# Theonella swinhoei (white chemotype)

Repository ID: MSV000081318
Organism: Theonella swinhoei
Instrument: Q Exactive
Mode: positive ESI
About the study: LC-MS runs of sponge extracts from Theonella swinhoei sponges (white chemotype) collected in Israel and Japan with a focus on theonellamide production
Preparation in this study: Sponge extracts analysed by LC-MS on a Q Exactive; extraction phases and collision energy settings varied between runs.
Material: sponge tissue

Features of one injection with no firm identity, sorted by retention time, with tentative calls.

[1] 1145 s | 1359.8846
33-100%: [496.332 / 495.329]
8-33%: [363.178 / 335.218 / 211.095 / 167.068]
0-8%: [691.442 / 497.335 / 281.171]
Best ion formula, uncertain: C74H128NaO20+.
Peak assignments: 167.068 C7H12NaO3+ | 211.095 C9H16NaO4+ | 363.178 C18H28NaO6+
Possible structures for C74H128O20 [M+Na]+ (probability): Misakinolide A, COC1CC(C)OC(CCC(C)C(O)C(C)C2OC(=O)C(C)=CCC(O)CC3C=CCC(CC(OC)C(C)C(O)CC(O)C(C)C(C(C)C(O)C(C)CCC4CC(OC)CC(C)O4)OC(=O)C(C)=CCC(O)CC4C=CCC(CC(OC)C(C)C(O)CC(O)C2C)O4)O3)C1 (0.30) | other (0.70)

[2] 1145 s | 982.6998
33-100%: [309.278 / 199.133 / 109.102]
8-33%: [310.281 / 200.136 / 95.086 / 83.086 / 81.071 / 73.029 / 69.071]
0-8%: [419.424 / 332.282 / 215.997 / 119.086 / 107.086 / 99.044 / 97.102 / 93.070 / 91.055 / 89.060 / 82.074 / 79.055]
Low-mass fragments fit 109.102 C8H13+, 107.086 C8H11+, 99.044 C5H7O2+, 95.086 C7H11+, 83.086 C6H11+, 81.071 C6H9+, 79.055 C6H7+, 73.029 C3H5O2+, 69.071 C5H9+. No formula scored well. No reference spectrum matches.

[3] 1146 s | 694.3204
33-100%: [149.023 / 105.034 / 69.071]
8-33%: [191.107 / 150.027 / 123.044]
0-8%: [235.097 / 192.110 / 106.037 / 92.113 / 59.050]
Likely formula C38H44O11 ([M+NH4]+, ion C38H48NO11+). This scan alone may not settle the call.
Peak assignments: 69.071 C5H9+ | 105.034 C7H5O+ | 123.044 C7H7O2+ | 149.023 C8H5O3+ | 191.107 C12H15O2+ | 235.097 C13H15O4+

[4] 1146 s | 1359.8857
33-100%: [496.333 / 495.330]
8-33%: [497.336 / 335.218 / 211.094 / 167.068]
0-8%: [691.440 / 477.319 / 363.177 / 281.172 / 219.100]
Best ion formula, uncertain: C74H128NaO20+.
Peak assignments: 167.068 C7H12NaO3+ | 211.094 C9H16NaO4+ | 363.177 C27H23O+ | 496.333 C33H45NaO2+•
Possible structures for C74H128O20 [M+Na]+ (probability): Misakinolide A, COC1CC(C)OC(CCC(C)C(O)C(C)C2OC(=O)C(C)=CCC(O)CC3C=CCC(CC(OC)C(C)C(O)CC(O)C(C)C(C(C)C(O)C(C)CCC4CC(OC)CC(C)O4)OC(=O)C(C)=CCC(O)CC4C=CCC(CC(OC)C(C)C(O)CC(O)C2C)O4)O3)C1 (0.30) | other (0.70)

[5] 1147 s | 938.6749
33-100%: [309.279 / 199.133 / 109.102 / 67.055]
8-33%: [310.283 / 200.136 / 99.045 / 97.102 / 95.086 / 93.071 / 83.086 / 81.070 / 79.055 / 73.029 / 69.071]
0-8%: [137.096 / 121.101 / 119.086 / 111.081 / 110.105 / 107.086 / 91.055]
Best ion formula, uncertain: C50H100NO10S2+. This ion alone may not settle the call.
Peak assignments: 67.055 C5H7+ | 69.071 C5H9+ | 73.029 C3H5O2+ | 79.055 C6H7+ | 81.070 C6H9+ | 83.086 C6H11+ | 91.055 C7H7+ | 93.071 C7H9+ | 95.086 C7H11+ | 97.102 C7H13+ | 99.045 C5H7O2+ | 107.086 C8H11+ | 109.102 C8H13+ | 111.081 C7H11O+ | 119.086 C9H11+ | 121.101 C9H13+ | 137.096 C9H13O+ | 199.133 C11H19O3+

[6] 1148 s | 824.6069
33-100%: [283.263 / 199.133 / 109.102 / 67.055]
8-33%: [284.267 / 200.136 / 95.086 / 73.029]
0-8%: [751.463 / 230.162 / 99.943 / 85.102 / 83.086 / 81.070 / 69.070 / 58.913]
Low-mass fragments fit 109.102 C8H13+, 95.086 C7H11+, 85.102 C6H13+, 83.086 C6H11+, 81.070 C6H9+, 73.029 C3H5O2+, 69.070 C5H9+, 67.055 C5H7+. No formula scored well. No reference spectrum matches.

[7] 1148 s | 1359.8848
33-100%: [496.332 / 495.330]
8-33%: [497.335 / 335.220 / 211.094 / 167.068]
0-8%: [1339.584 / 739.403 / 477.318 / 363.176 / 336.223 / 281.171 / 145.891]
Best ion formula, uncertain: C74H128NaO20+.
Peak assignments: 167.068 C7H12NaO3+ | 211.094 C9H16NaO4+ | 335.220 C18H32NaO4+ | 363.176 C27H23O+ | 477.318 C35H41O+ | 496.332 C33H45NaO2+•
Possible structures for C74H128O20 [M+Na]+ (probability): Misakinolide A, COC1CC(C)OC(CCC(C)C(O)C(C)C2OC(=O)C(C)=CCC(O)CC3C=CCC(CC(OC)C(C)C(O)CC(O)C(C)C(C(C)C(O)C(C)CCC4CC(OC)CC(C)O4)OC(=O)C(C)=CCC(O)CC4C=CCC(CC(OC)C(C)C(O)CC(O)C2C)O4)O3)C1 (0.30) | other (0.70)

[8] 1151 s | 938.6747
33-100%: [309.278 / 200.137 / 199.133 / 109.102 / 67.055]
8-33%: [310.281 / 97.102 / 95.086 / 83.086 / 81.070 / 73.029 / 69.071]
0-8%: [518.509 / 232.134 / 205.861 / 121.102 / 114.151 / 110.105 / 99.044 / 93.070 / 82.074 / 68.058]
Low-mass fragments fit 121.102 C9H13+, 109.102 C8H13+, 99.044 C5H7O2+, 97.102 C7H13+, 95.086 C7H11+, 93.070 C7H9+, 83.086 C6H11+, 81.070 C6H9+, 73.029 C3H5O2+, 69.071 C5H9+, 67.055 C5H7+. No formula scored well. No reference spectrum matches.

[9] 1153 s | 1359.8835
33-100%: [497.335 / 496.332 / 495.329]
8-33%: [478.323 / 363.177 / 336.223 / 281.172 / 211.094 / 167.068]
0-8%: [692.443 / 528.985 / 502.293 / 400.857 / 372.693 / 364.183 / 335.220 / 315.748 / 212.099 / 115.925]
Best ion formula, uncertain: C74H128NaO20+.
Peak assignments: 167.068 C7H12NaO3+ | 211.094 C9H16NaO4+ | 335.220 C18H32NaO4+ | 363.177 C27H23O+ | 496.332 C33H45NaO2+• | 497.335 C24H49O10+
Possible structures for C74H128O20 [M+Na]+ (probability): Misakinolide A, COC1CC(C)OC(CCC(C)C(O)C(C)C2OC(=O)C(C)=CCC(O)CC3C=CCC(CC(OC)C(C)C(O)CC(O)C(C)C(C(C)C(O)C(C)CCC4CC(OC)CC(C)O4)OC(=O)C(C)=CCC(O)CC4C=CCC(CC(OC)C(C)C(O)CC(O)C2C)O4)O3)C1 (0.30) | other (0.70)

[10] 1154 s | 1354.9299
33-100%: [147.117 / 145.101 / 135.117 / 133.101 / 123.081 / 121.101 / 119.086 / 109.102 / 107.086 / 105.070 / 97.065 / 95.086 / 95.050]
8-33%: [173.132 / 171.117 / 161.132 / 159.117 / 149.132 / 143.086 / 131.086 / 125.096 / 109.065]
Tentatively COC1CC(C)OC(CCC(C)C(O)C(C)C2OC(=O)C(C)=CCC(O)CC3C=CCC(CC(OC)C(C)C(O)CC(O)C(C)C(C(C)C(O)C(C)CCC4CC(OC)CC(C)O4)OC(=O)C(C)=CCC(O)CC4C=CCC(CC(CO)C(C)C(O)CC(O)C2C)O4)O3)C1 or a related isomer (C74H128O20, [M+NH4]+).
Peak assignments: 95.050 C6H7O+ | 95.086 C7H11+ | 97.065 C6H9O+ | 105.070 C8H9+ | 107.086 C8H11+ | 109.065 C7H9O+ | 109.102 C8H13+ | 119.086 C9H11+ | 121.101 C9H13+ | 123.081 C8H11O+ | 125.096 C8H13O+ | 131.086 C10H11+ | 133.101 C10H13+ | 135.117 C10H15+ | 143.086 C11H11+ | 145.101 C11H13+ | 147.117 C11H15+ | 149.132 C11H17+ | 159.117 C12H15+ | 161.132 C12H17+ | 171.117 C13H15+ | 173.132 C13H17+
Possible structures for C74H128O20 [M+NH4]+ (probability): Misakinolide A, COC1CC(C)OC(CCC(C)C(O)C(C)C2OC(=O)C(C)=CCC(O)CC3C=CCC(CC(OC)C(C)C(O)CC(O)C(C)C(C(C)C(O)C(C)CCC4CC(OC)CC(C)O4)OC(=O)C(C)=CCC(O)CC4C=CCC(CC(OC)C(C)C(O)CC(O)C2C)O4)O3)C1 (0.26) | COC1CC(C)OC(CCC(C)C(O)C(C)C2OC(=O)C(C)=CCC(O)CC3C=CCC(CC(OC)C(C)C(O)CC(O)C(C)C(O)C(C)C(C(C)CCC4CC(OC)CC(C)O4)OC(=O)C(C)=CCC(O)CC4C=CCC(CC(OC)C(C)C(O)CC(O)C2C)O4)O3)C1 (0.04) | COC1CC(C)OC(CCC(C)C(O)C(C)C2OC(=O)C(C)=CCC(O)CC3C=CCC(CC(OC)C(C)C(O)CC(O)C(C)C(C(C)C(O)C(C)CCC4CC(OC)CC(C)O4)OC(=O)C(C)=CCC(O)CC4C=CCC(CC(CO)C(C)C(O)CC(O)C2C)O4)O3)C1 (0.03) | other (0.67)

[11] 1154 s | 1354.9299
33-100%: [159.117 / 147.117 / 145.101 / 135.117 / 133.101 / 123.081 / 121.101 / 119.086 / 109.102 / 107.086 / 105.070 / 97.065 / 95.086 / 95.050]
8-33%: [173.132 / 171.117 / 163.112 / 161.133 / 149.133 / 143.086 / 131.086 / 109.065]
Tentatively COC1CC(C)OC(CCC(C)C(O)C(C)C2OC(=O)C(C)=CCC(O)CC3C=CCC(CC(OC)C(C)C(O)CC(O)C(C)C(C(C)C(O)C(C)CCC4CC(OC)CC(C)O4)OC(=O)C(C)=CCC(O)CC4C=CCC(CC(CO)C(C)C(O)CC(O)C2C)O4)O3)C1 or a related isomer (C74H128O20, [M+NH4]+).
Peak assignments: 95.050 C6H7O+ | 95.086 C7H11+ | 97.065 C6H9O+ | 105.070 C8H9+ | 107.086 C8H11+ | 109.065 C7H9O+ | 109.102 C8H13+ | 119.086 C9H11+ | 121.101 C9H13+ | 123.081 C8H11O+ | 131.086 C10H11+ | 133.101 C10H13+ | 135.117 C10H15+ | 143.086 C11H11+ | 145.101 C11H13+ | 147.117 C11H15+ | 149.133 C11H17+ | 159.117 C12H15+ | 161.133 C12H17+ | 163.112 C11H15O+ | 171.117 C13H15+ | 173.132 C13H17+
Possible structures for C74H128O20 [M+NH4]+ (probability): Misakinolide A, COC1CC(C)OC(CCC(C)C(O)C(C)C2OC(=O)C(C)=CCC(O)CC3C=CCC(CC(OC)C(C)C(O)CC(O)C(C)C(C(C)C(O)C(C)CCC4CC(OC)CC(C)O4)OC(=O)C(C)=CCC(O)CC4C=CCC(CC(OC)C(C)C(O)CC(O)C2C)O4)O3)C1 (0.26) | COC1CC(C)OC(CCC(C)C(O)C(C)C2OC(=O)C(C)=CCC(O)CC3C=CCC(CC(OC)C(C)C(O)CC(O)C(C)C(O)C(C)C(C(C)CCC4CC(OC)CC(C)O4)OC(=O)C(C)=CCC(O)CC4C=CCC(CC(OC)C(C)C(O)CC(O)C2C)O4)O3)C1 (0.04) | COC1CC(C)OC(CCC(C)C(O)C(C)C2OC(=O)C(C)=CCC(O)CC3C=CCC(CC(OC)C(C)C(O)CC(O)C(C)C(C(C)C(O)C(C)CCC4CC(OC)CC(C)O4)OC(=O)C(C)=CCC(O)CC4C=CCC(CC(CO)C(C)C(O)CC(O)C2C)O4)O3)C1 (0.03) | other (0.67)

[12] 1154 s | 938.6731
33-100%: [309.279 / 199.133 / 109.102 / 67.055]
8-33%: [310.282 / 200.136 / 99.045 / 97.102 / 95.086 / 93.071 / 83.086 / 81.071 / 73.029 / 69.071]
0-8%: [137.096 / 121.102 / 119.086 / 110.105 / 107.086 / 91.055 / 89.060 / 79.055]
Best ion formula, uncertain: C50H100NO10S2+. This ion alone may not settle the call.
Peak assignments: 67.055 C5H7+ | 69.071 C5H9+ | 73.029 C3H5O2+ | 79.055 C6H7+ | 81.071 C6H9+ | 83.086 C6H11+ | 91.055 C7H7+ | 93.071 C7H9+ | 95.086 C7H11+ | 97.102 C7H13+ | 99.045 C5H7O2+ | 107.086 C8H11+ | 109.102 C8H13+ | 119.086 C9H11+ | 121.102 C9H13+ | 199.133 C11H19O3+ | 309.279 C20H37O2+

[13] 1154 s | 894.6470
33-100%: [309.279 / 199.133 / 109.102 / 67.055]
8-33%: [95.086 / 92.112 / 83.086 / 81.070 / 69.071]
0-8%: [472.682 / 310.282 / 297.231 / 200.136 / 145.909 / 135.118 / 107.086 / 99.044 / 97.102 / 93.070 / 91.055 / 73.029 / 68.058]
Low-mass fragments fit 109.102 C8H13+, 95.086 C7H11+, 83.086 C6H11+, 81.070 C6H9+, 73.029 C3H5O2+, 69.071 C5H9+, 67.055 C5H7+. No formula scored well. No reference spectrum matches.

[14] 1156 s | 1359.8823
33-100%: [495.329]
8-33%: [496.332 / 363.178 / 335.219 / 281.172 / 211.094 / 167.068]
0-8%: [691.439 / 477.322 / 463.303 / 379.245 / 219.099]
Best ion formula, uncertain: C74H128NaO20+.
Peak assignments: 167.068 C7H12NaO3+ | 211.094 C9H16NaO4+ | 363.178 C18H28NaO6+ | 463.303 C34H39O+
Possible structures for C74H128O20 [M+Na]+ (probability): Misakinolide A, COC1CC(C)OC(CCC(C)C(O)C(C)C2OC(=O)C(C)=CCC(O)CC3C=CCC(CC(OC)C(C)C(O)CC(O)C(C)C(C(C)C(O)C(C)CCC4CC(OC)CC(C)O4)OC(=O)C(C)=CCC(O)CC4C=CCC(CC(OC)C(C)C(O)CC(O)C2C)O4)O3)C1 (0.30) | other (0.70)

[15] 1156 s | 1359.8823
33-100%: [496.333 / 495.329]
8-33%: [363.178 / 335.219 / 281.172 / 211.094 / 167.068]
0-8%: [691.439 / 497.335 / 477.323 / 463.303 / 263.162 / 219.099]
Best ion formula, uncertain: C74H128NaO20+.
Peak assignments: 167.068 C7H12NaO3+ | 211.094 C9H16NaO4+ | 263.162 C14H24NaO3+ | 477.323 C28H45O6+
Possible structures for C74H128O20 [M+Na]+ (probability): Misakinolide A, COC1CC(C)OC(CCC(C)C(O)C(C)C2OC(=O)C(C)=CCC(O)CC3C=CCC(CC(OC)C(C)C(O)CC(O)C(C)C(C(C)C(O)C(C)CCC4CC(OC)CC(C)O4)OC(=O)C(C)=CCC(O)CC4C=CCC(CC(OC)C(C)C(O)CC(O)C2C)O4)O3)C1 (0.30) | other (0.70)

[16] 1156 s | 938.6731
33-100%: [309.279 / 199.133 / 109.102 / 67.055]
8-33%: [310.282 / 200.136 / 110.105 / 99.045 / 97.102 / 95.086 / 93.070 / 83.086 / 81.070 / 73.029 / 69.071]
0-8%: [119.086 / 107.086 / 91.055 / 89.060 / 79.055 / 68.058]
Best ion formula, uncertain: C50H100NO10S2+. This ion alone may not settle the call.
Peak assignments: 67.055 C5H7+ | 69.071 C5H9+ | 73.029 C3H5O2+ | 79.055 C6H7+ | 81.070 C6H9+ | 83.086 C6H11+ | 91.055 C7H7+ | 93.070 C7H9+ | 95.086 C7H11+ | 97.102 C7H13+ | 99.045 C5H7O2+ | 107.086 C8H11+ | 109.102 C8H13+ | 119.086 C9H11+ | 199.133 C11H19O3+ | 309.279 C20H37O2+

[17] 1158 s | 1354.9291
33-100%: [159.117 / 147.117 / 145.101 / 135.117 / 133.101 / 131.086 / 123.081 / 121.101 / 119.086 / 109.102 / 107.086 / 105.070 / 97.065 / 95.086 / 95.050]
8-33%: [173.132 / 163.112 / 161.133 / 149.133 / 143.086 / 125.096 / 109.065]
Tentatively COC1CC(C)OC(CCC(C)C(O)C(C)C2OC(=O)C(C)=CCC(O)CC3C=CCC(CC(OC)C(C)C(O)CC(O)C(C)C(C(C)C(O)C(C)CCC4CC(OC)CC(C)O4)OC(=O)C(C)=CCC(O)CC4C=CCC(CC(CO)C(C)C(O)CC(O)C2C)O4)O3)C1 or a related isomer (C74H128O20, [M+NH4]+).
Peak assignments: 95.050 C6H7O+ | 95.086 C7H11+ | 97.065 C6H9O+ | 105.070 C8H9+ | 107.086 C8H11+ | 109.065 C7H9O+ | 109.102 C8H13+ | 119.086 C9H11+ | 121.101 C9H13+ | 123.081 C8H11O+ | 125.096 C8H13O+ | 131.086 C10H11+ | 133.101 C10H13+ | 135.117 C10H15+ | 143.086 C11H11+ | 145.101 C11H13+ | 147.117 C11H15+ | 149.133 C11H17+ | 159.117 C12H15+ | 161.133 C12H17+ | 163.112 C11H15O+ | 173.132 C13H17+
Possible structures for C74H128O20 [M+NH4]+ (probability): Misakinolide A, COC1CC(C)OC(CCC(C)C(O)C(C)C2OC(=O)C(C)=CCC(O)CC3C=CCC(CC(OC)C(C)C(O)CC(O)C(C)C(C(C)C(O)C(C)CCC4CC(OC)CC(C)O4)OC(=O)C(C)=CCC(O)CC4C=CCC(CC(OC)C(C)C(O)CC(O)C2C)O4)O3)C1 (0.26) | COC1CC(C)OC(CCC(C)C(O)C(C)C2OC(=O)C(C)=CCC(O)CC3C=CCC(CC(OC)C(C)C(O)CC(O)C(C)C(O)C(C)C(C(C)CCC4CC(OC)CC(C)O4)OC(=O)C(C)=CCC(O)CC4C=CCC(CC(OC)C(C)C(O)CC(O)C2C)O4)O3)C1 (0.04) | COC1CC(C)OC(CCC(C)C(O)C(C)C2OC(=O)C(C)=CCC(O)CC3C=CCC(CC(OC)C(C)C(O)CC(O)C(C)C(C(C)C(O)C(C)CCC4CC(OC)CC(C)O4)OC(=O)C(C)=CCC(O)CC4C=CCC(CC(CO)C(C)C(O)CC(O)C2C)O4)O3)C1 (0.03) | other (0.67)

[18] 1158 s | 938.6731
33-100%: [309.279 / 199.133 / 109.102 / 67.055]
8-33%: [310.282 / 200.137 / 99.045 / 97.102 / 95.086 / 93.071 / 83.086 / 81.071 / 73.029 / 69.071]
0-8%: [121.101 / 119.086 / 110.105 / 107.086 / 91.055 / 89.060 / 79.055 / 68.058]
Low-mass fragments fit 121.101 C9H13+, 119.086 C9H11+, 109.102 C8H13+, 99.045 C5H7O2+, 97.102 C7H13+, 95.086 C7H11+, 93.071 C7H9+, 91.055 C7H7+, 83.086 C6H11+, 81.071 C6H9+, 73.029 C3H5O2+, 69.071 C5H9+, 67.055 C5H7+. No formula scored well. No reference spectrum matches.

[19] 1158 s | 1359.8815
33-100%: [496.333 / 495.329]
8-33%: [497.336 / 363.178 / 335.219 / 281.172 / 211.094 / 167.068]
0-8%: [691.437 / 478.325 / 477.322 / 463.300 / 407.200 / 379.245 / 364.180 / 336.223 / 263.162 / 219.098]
Best ion formula, uncertain: C74H128NaO20+.
Peak assignments: 167.068 C7H12NaO3+ | 211.094 C9H16NaO4+ | 281.172 C14H26NaO4+ | 335.219 C18H32NaO4+ | 363.178 C18H28NaO6+
Possible structures for C74H128O20 [M+Na]+ (probability): Misakinolide A, COC1CC(C)OC(CCC(C)C(O)C(C)C2OC(=O)C(C)=CCC(O)CC3C=CCC(CC(OC)C(C)C(O)CC(O)C(C)C(C(C)C(O)C(C)CCC4CC(OC)CC(C)O4)OC(=O)C(C)=CCC(O)CC4C=CCC(CC(OC)C(C)C(O)CC(O)C2C)O4)O3)C1 (0.30) | other (0.70)

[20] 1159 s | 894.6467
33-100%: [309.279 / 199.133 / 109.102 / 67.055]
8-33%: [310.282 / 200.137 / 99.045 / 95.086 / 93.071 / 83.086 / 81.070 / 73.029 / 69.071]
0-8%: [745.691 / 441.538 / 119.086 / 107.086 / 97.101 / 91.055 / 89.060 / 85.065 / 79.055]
Low-mass fragments fit 119.086 C9H11+, 109.102 C8H13+, 107.086 C8H11+, 99.045 C5H7O2+, 97.101 C7H13+, 95.086 C7H11+, 93.071 C7H9+, 83.086 C6H11+, 81.070 C6H9+, 73.029 C3H5O2+, 69.071 C5H9+, 67.055 C5H7+. No formula scored well. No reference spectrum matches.

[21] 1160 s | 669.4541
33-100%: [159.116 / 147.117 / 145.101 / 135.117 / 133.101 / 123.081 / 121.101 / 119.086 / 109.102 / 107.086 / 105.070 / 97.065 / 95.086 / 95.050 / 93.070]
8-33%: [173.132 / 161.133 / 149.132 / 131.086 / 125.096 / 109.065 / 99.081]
Low-mass fragments fit 161.133 C12H17+, 149.132 C11H17+, 147.117 C11H15+, 145.101 C11H13+, 135.117 C10H15+, 133.101 C10H13+, 131.086 C10H11+, 123.081 C8H11O+, 121.101 C9H13+, 119.086 C9H11+, 109.102 C8H13+, 109.065 C7H9O+, 107.086 C8H11+, 105.070 C8H9+, 99.081 C6H11O+, 97.065 C6H9O+, 95.086 C7H11+, 95.050 C6H7O+, 93.070 C7H9+. Candidate ion formulas, none certain: C37H65O10+, score 0.19. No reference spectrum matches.

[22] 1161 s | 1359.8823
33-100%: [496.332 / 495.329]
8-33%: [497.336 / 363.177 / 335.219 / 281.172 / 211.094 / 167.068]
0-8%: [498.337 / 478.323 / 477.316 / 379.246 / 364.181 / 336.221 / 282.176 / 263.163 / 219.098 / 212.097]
Best ion formula, uncertain: C74H128NaO20+.
Peak assignments: 167.068 C7H12NaO3+ | 211.094 C9H16NaO4+ | 363.177 C27H23O+ | 379.246 C20H36NaO5+ | 495.329 C35H43O2+ | 496.332 C33H45NaO2+•
Possible structures for C74H128O20 [M+Na]+ (probability): Misakinolide A, COC1CC(C)OC(CCC(C)C(O)C(C)C2OC(=O)C(C)=CCC(O)CC3C=CCC(CC(OC)C(C)C(O)CC(O)C(C)C(C(C)C(O)C(C)CCC4CC(OC)CC(C)O4)OC(=O)C(C)=CCC(O)CC4C=CCC(CC(OC)C(C)C(O)CC(O)C2C)O4)O3)C1 (0.30) | other (0.70)
